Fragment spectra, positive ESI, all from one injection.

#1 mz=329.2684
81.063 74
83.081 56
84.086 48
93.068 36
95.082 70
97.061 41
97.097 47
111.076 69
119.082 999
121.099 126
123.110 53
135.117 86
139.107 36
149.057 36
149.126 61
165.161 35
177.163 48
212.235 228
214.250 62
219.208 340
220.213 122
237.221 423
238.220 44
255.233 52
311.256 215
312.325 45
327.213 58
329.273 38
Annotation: Best ion formula, uncertain: C19H37O4+. This scan alone may not settle the call. It comes off at 5.0 min.

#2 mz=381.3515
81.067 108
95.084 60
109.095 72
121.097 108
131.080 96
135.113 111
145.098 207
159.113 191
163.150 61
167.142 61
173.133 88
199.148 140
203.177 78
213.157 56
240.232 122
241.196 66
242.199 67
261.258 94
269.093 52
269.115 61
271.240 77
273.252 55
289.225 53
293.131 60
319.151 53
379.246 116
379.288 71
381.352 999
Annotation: Best ion formula, uncertain: C28H45+. It comes off at 5.1 min.

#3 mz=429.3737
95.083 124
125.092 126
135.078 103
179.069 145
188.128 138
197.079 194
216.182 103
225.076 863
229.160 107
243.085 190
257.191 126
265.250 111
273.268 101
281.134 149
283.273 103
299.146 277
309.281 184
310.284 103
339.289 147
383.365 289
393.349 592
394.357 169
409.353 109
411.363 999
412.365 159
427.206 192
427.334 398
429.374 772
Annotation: Best ion formula, uncertain: C29H49O2+. It comes off at 5.1 min.

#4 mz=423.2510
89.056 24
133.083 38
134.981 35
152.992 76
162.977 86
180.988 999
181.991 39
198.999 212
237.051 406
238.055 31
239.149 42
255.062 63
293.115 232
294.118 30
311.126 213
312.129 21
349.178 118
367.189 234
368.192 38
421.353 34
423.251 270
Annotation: [M+H]+ of C20H39O7P, probably dibutyl 2-dibutoxyphosphorylbutanedioate, CCCCOC(=O)CC(C(=O)OCCCC)P(=O)(OCCCC)OCCCC. (p = 0.76). It comes off at 5.0 min.
Possible structures for C20H39O7P [M+H]+ (probability): dibutyl 2-dibutoxyphosphorylbutanedioate, CCCCOC(=O)CC(C(=O)OCCCC)P(=O)(OCCCC)OCCCC (76%); other (24%)
Peak formulas, by exact mass: 423.251 = C20H40O7P+ precursor; 367.189 = C16H32O7P+ loss of C4H8; 349.178 = C16H30O6P+ loss of C4H10O; 311.126 = C12H24O7P+ loss of C8H16; 293.115 = C12H22O6P+ loss of C8H18O; 255.062 = C8H16O7P+ loss of C12H24; 237.051 = C8H14O6P+ loss of C12H26O; 198.999 = C4H8O7P+; 180.988 = C4H6O6P+; 162.977 = C4H4O5P+

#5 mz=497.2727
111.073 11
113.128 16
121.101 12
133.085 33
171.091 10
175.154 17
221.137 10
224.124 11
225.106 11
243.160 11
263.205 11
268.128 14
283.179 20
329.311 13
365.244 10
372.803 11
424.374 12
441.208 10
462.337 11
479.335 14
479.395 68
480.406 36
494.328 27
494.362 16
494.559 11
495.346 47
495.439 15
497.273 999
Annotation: Composition C24H42NaO9+; not identified further. Another ion of the same compound would help confirm this. It comes off at 5.1 min.

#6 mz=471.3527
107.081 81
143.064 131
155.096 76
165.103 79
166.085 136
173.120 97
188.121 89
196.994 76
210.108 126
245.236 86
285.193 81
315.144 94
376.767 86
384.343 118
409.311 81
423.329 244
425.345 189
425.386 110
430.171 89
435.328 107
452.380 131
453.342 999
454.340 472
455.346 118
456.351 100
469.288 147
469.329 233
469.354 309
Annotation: Losses from the precursor: H2O to 453.342, 2 H2O to 435.328, CH2O2 to 425.345. It comes off at 5.2 min.

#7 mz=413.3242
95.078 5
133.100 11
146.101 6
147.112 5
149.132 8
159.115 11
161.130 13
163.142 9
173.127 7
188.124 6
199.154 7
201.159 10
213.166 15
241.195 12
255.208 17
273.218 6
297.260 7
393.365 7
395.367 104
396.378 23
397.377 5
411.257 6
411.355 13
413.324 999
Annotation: Best ion formula, uncertain: C22H46NaO5+. Another ion of the same compound would help confirm this. It comes off at 5.0 min.

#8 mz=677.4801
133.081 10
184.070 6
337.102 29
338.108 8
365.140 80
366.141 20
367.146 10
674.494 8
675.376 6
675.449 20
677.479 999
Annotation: Composition C34H70NaO11+; not identified further. Another ion of the same compound would help confirm this. It comes off at 5.0 min.

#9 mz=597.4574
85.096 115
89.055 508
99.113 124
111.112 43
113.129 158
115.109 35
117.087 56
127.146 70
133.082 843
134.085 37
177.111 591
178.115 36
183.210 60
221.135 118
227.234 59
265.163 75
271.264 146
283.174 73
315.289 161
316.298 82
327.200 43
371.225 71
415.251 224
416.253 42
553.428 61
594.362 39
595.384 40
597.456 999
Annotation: Ion C31H65O10+, likely [M+H]+ of C31H64O10; structure open. It comes off at 4.9 min.

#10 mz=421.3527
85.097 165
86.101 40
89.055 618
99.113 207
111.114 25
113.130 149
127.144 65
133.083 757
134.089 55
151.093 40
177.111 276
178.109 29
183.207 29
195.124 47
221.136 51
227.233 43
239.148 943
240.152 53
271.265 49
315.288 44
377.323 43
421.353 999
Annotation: Composition C23H49O6+; not identified further. This scan alone may not settle the call. It comes off at 4.9 min.

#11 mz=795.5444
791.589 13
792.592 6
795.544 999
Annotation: Best ion formula, uncertain: C39H80NaO14+. Another ion of the same compound would help confirm this. It comes off at 4.8 min.

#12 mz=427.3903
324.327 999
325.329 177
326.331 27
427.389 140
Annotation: [M+H]+ of C25H50N2O3; a weak lead is carboxymethyl-dimethyl-[3-(octadecanoylamino)propyl]azanium, CCCCCCCCCCCCCCCCCC(=O)NCCC[N+](C)(C)CC(=O)[O-] or something close to it. (p = 0.69). It comes off at 4.8 min.
Possible structures for C25H50N2O3 [M+H]+ (probability): carboxymethyl-dimethyl-[3-(octadecanoylamino)propyl]azanium, CCCCCCCCCCCCCCCCCC(=O)NCCC[N+](C)(C)CC(=O)[O-] (69%); CC(C)CCCCCCCCCCCCCCC(=O)NCCC[N+](C)(C)CC(=O)[O-] (6%); other (25%)
Peak formulas, by exact mass: 427.389 = C25H51N2O3+ precursor; 324.327 = C21H42NO+ loss of C4H9NO2

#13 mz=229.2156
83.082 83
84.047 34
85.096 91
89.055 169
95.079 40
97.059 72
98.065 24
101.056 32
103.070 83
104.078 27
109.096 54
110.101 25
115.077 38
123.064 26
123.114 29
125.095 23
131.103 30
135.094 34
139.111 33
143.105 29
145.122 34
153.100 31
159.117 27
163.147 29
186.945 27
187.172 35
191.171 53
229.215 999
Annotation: Best ion formula, uncertain: C14H29O2+. It comes off at 5.1 min.

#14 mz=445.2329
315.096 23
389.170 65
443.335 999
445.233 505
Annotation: Best ion formula, uncertain: C20H39NaO7P+. Some main peaks are unassigned, so the spectrum may be mixed. It comes off at 5.0 min.

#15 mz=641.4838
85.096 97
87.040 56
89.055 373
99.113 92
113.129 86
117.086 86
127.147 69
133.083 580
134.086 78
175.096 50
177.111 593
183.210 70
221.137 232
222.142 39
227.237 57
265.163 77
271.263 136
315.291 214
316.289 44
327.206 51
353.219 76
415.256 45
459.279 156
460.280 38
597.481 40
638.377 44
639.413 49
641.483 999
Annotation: [M+H]+ of C33H68O11; a weak lead is C13-Alcohol-10-ethoxylate, CCCCCCCCCCCCCOCCOCCOCCOCCOCCOCCOCCOCCOCCOCCO or something close to it. Class: Organooxygen compounds. (p = 0.51). It comes off at 4.9 min.
Possible structures for C33H68O11 [M+H]+ (probability): C13-Alcohol-10-ethoxylate, CCCCCCCCCCCCCOCCOCCOCCOCCOCCOCCOCCOCCOCCOCCO (34%); CC(C)CCCCCCCCCCOCCOCCOCCOCCOCCOCCOCCOCCOCCOCCO (3%); other (63%)
Peak formulas, by exact mass: 641.483 = C33H69O11+ precursor; 459.279 = C20H43O11+ loss of C13H26; 415.256 = C18H39O10+; 353.219 = C16H33O8+; 315.291 = C19H39O3+; 271.263 = C17H35O2+; 265.163 = C12H25O6+; 227.237 = C15H31O+; 221.137 = C10H21O5+; 183.210 = C13H27+; 177.111 = C8H17O4+; 175.096 = C8H15O4+; 127.147 = C9H19+

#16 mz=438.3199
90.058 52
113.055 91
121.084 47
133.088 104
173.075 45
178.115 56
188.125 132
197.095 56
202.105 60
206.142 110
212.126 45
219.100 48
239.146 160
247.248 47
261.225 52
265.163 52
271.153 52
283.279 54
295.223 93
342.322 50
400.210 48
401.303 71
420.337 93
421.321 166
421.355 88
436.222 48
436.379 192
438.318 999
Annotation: Composition C23H45NNaO5+; not identified further. Another ion of the same compound would help confirm this. It comes off at 5.1 min.

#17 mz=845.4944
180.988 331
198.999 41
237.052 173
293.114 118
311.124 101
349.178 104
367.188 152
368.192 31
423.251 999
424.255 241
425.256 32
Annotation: Best ion formula, uncertain: C40H79O14P2+. (p = 0.66). It comes off at 5.0 min.
Peak formulas, by exact mass: 198.999 = C4H8O7P+; 180.988 = C4H6O6P+

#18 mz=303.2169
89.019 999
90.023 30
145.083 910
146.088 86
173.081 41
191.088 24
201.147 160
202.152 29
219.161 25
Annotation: Composition C16H31O5+; not identified further. This scan alone may not settle the call. Some main peaks are unassigned, so the spectrum may be mixed. It comes off at 4.9 min.

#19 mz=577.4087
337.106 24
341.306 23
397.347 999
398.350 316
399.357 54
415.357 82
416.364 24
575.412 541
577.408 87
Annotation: Best ion formula, uncertain: C34H57O7+. This scan alone may not settle the call. (p = 0.78). It comes off at 5.1 min.
Possible structures for C34H56O7 [M+H]+ (probability): CC1CCC2(CC3CC4C5CCC6CC(OC7OC(CO)C(O)C(O)C7O)CCC6(C)C5CCC4(C)C3C2C)OC1 (16%); CC(C)C(C)CCC(C)C1CCC2C3CC=C4CC(OC5OC(CO)C(O)C(O)C5O)CCC4(C)C3C(=O)CC12C (10%); other (74%)
Peak formulas, by exact mass: 577.408 = C34H57O7+ precursor; 415.357 = C28H47O2+ loss of C6H10O5; 399.357 = C28H47O+ loss of C6H10O6; 397.347 = C28H45O+ loss of C6H12O6

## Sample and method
Sample origin: Homo sapiens
MS platform: maXis
Material: skin
Clinical group: healthy
Project: DrugMetabolism
Tags: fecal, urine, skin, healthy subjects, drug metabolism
